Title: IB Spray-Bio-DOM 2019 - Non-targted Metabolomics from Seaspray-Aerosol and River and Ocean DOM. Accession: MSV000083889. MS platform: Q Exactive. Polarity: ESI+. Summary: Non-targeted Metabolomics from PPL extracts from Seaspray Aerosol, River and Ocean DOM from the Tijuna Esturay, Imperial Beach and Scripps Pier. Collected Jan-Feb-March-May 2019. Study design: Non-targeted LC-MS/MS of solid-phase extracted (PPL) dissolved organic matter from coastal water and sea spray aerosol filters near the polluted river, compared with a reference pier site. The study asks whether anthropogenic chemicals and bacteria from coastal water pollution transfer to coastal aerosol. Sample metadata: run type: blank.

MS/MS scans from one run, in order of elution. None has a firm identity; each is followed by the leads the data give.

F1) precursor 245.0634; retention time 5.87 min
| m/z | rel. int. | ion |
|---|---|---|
| 245.063 | 999 | precursor |
| 215.053 | 178 | C7H12NaO6+ (CH2O lost) |
| 123.025 | 40 |  |
| 185.043 | 31 | C6H10NaO5+ (C2H4O2 lost) |
Result: Best ion formula, uncertain: C8H14NaO7+. This scan alone may not settle the call.

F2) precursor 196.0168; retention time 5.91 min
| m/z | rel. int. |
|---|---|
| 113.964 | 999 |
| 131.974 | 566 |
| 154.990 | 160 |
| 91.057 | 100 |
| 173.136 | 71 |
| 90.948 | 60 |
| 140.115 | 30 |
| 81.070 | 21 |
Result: Likely inorganic or metal-containing ion.

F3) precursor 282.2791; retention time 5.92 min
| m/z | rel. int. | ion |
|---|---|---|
| 282.279 | 999 | precursor |
| 103.039 | 711 |  |
| 83.086 | 468 | C6H11+ |
| 97.101 | 435 | C7H13+ |
| 247.242 | 313 | C18H31+ (H2O + NH3 lost) |
| 265.253 | 303 | C18H33O+ (NH3 lost) |
| 95.086 | 276 | C7H11+ |
| 135.117 | 270 | C10H15+ |
| 111.117 | 219 | C8H15+ |
| 121.101 | 205 | C9H13+ |
| 109.101 | 200 | C8H13+ |
| 149.133 | 199 | C11H17+ |
| 81.070 | 195 | C6H9+ |
| 114.091 | 190 | C6H12NO+ |
| 111.080 | 182 | C7H11O+ |
| 97.065 | 182 | C6H9O+ |
| 125.096 | 153 | C8H13O+ |
| 100.076 | 145 | C5H10NO+ |
| 107.086 | 138 | C8H11+ |
| 93.070 | 117 | C7H9+ |
| 123.117 | 112 | C9H15+ |
| 128.107 | 101 | C7H14NO+ |
| 86.060 | 100 | C4H8NO+ |
| 163.148 | 90 |  |
| 139.112 | 89 | C9H15O+ |
| 142.123 | 81 | C8H16NO+ |
| 177.164 | 76 |  |
| 85.101 | 73 | C6H13+ |
Result: Ion formula C18H36NO+; adduct and structure open. Likely class: Fatty Acyls.

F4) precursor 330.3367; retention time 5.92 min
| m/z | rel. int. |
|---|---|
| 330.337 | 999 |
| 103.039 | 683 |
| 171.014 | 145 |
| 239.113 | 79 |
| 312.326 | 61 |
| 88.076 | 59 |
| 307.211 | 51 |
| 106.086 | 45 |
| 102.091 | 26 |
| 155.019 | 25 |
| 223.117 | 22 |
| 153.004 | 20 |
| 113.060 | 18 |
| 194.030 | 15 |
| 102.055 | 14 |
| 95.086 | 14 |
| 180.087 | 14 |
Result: Ion C20H44NO2+, likely [M+NH4]+ of C20H40O2; structure open.

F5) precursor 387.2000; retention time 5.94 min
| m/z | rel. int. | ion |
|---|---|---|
| 387.199 | 999 | precursor |
| 327.178 | 455 | C15H28NaO6+ (C2H4O2 lost) |
| 357.188 | 226 | C16H30NaO7+ (CH2O lost) |
| 208.105 | 75 |  |
| 207.102 | 67 | C12H15O3+ |
| 185.154 | 65 | C11H21O2+ |
| 297.167 | 51 | C14H26NaO5+ (C3H6O3 lost) |
| 87.044 | 51 | C4H7O2+ |
| 83.086 | 46 | C6H11+ |
| 177.128 | 41 | C12H17O+ |
| 178.131 | 34 |  |
| 136.042 | 28 |  |
| 121.065 | 28 | C8H9O+ |
| 215.053 | 22 | C7H12NaO6+ |
| 81.070 | 18 | C6H9+ |
| 264.167 | 18 |  |
| 95.016 | 17 |  |
| 125.133 | 17 |  |
| 122.068 | 15 |  |
| 155.143 | 14 |  |
| 89.060 | 14 |  |
| 123.117 | 13 |  |
| 185.040 | 13 |  |
| 334.991 | 13 |  |
| 369.302 | 12 |  |
| 181.084 | 11 |  |
| 239.974 | 11 |  |
| 96.016 | 10 |  |
Result: Best ion formula, uncertain: C17H32NaO8+.

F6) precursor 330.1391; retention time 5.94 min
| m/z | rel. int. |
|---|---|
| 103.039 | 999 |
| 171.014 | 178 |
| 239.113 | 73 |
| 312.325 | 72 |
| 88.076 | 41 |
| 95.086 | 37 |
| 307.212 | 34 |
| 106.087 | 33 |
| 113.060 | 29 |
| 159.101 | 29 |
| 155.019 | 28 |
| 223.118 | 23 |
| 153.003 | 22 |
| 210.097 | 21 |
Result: Tentative formulas, best first: C11H24NO10+ (score 0.64, explains 86%). Top candidate: [M+NH4]+ of C11H20O10. Assuming C11H24NO10+: fragments: 239.113 C9H19O7+, 171.014 C3H7O8+, 103.039 C4H7O3+.

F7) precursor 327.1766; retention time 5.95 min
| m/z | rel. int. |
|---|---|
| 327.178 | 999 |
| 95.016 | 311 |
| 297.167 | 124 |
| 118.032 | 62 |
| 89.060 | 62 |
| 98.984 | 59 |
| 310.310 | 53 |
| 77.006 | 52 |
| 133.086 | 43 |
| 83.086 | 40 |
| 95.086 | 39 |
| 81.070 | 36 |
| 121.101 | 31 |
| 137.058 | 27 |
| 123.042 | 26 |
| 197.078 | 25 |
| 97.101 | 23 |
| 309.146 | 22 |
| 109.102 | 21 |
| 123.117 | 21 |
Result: Neutral losses: CH2O to 297.167.

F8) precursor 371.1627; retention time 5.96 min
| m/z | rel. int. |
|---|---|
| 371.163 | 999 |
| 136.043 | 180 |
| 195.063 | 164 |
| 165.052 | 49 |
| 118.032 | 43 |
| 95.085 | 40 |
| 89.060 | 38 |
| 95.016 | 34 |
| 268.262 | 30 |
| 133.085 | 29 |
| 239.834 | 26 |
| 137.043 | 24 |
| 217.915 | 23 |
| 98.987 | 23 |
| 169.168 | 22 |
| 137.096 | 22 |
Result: Unassigned.
